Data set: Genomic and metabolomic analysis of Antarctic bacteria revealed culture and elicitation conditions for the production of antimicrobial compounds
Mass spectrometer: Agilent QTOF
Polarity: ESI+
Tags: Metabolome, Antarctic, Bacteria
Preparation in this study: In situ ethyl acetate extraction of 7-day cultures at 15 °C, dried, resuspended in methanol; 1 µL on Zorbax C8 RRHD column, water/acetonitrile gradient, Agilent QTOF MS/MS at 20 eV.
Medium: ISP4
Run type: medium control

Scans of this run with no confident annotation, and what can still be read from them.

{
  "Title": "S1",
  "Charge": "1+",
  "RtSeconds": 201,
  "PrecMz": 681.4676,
  "peaks": {"86.100": 43, "95.086": [62, "C7H11+"], "105.069": [46, "C8H9+"], "119.087": [77, "C9H11+"], "131.067": 72, "137.136": 52, "267.267": [41, "C18H35O+"], "341.304": [47, "C21H41O3+"], "397.319": 47, "681.467": [100, "C35H70O10P+ precursor"]}
}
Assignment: Ion formula probably C35H70O10P+.

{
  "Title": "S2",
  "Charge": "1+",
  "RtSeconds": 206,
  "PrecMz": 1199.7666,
  "peaks": {"155.086": [2, "C12H11+"], "219.174": [1, "C15H23O+"], "224.792": 1, "295.102": [3, "C11H19O9+"], "460.210": 1, "899.581": 2, "921.573": 3, "1115.711": 2, "1182.286": 1, "1199.772": [100, "C73H108NaO12+ precursor"]}
}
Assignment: Tentatively Antioxidant 1010, CC(C)(C)c1cc(CCC(=O)OCC(COC(=O)CCc2cc(C(C)(C)C)c(O)c(C(C)(C)C)c2)(COC(=O)CCc2cc(C(C)(C)C)c(O)c(C(C)(C)C)c2)COC(=O)CCc2cc(C(C)(C)C)c(O)c(C(C)(C)C)c2)cc(C(C)(C)C)c1O (C73H108O12, [M+Na]+). A better scan would help confirm this. Estimated probability 0.59.
Ranked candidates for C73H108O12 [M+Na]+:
Antioxidant 1010, CC(C)(C)c1cc(CCC(=O)OCC(COC(=O)CCc2cc(C(C)(C)C)c(O)c(C(C)(C)C)c2)(COC(=O)CCc2cc(C(C)(C)C)c(O)c(C(C)(C)C)c2)COC(=O)CCc2cc(C(C)(C)C)c(O)c(C(C)(C)C)c2)cc(C(C)(C)C)c1O, p=0.59
none of these, p=0.41

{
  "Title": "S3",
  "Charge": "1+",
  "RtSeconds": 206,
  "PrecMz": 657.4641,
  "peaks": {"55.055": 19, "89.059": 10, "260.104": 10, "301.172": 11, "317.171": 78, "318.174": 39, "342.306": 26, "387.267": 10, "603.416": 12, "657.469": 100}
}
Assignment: Fragments with one fitting formula: 89.059 C4H9O2+, 55.055 C4H7+.
